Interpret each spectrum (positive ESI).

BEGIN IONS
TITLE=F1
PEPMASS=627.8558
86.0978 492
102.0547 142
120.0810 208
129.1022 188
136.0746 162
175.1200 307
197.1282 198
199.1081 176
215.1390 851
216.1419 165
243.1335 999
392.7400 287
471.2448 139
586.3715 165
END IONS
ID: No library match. No formula scored well. Fragments with one fitting formula: 129.1022 C6H13N2O+, 120.0810 C8H10N+, 102.0547 C4H8NO2+. Often a marker: 120.0810 (phenylalanine immonium); isomers are possible. Elutes at 236 s.

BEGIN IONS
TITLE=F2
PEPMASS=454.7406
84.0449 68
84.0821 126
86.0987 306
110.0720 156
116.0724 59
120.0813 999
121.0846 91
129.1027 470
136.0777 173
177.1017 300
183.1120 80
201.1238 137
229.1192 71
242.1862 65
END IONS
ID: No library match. No formula scored well. Fragments with one fitting formula: 129.1027 C6H13N2O+, 120.0813 C8H10N+, 84.0449 C4H6NO+. Often a marker: 120.0813 (phenylalanine immonium); isomers are possible. Elutes at 241 s.

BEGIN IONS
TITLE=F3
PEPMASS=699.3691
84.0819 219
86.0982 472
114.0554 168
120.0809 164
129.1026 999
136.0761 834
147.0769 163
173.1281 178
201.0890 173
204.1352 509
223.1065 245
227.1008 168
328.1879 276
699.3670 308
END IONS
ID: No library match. No formula scored well. Fragments with one fitting formula: 147.0769 C5H11N2O3+, 136.0761 C8H10NO+, 129.1026 C6H13N2O+, 120.0809 C8H10N+, 114.0554 C5H8NO2+. Often a marker: 136.0761 (tyrosine immonium), 120.0809 (phenylalanine immonium); isomers are possible. Elutes at 249 s.

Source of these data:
Species: Kyphosus hawaiiensis
Acquired on: maXis
Preparation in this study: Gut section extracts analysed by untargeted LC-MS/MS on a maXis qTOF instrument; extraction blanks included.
Sample: treatment: Sargassum diet; setting: farmed; material: pyloric caeca
Title: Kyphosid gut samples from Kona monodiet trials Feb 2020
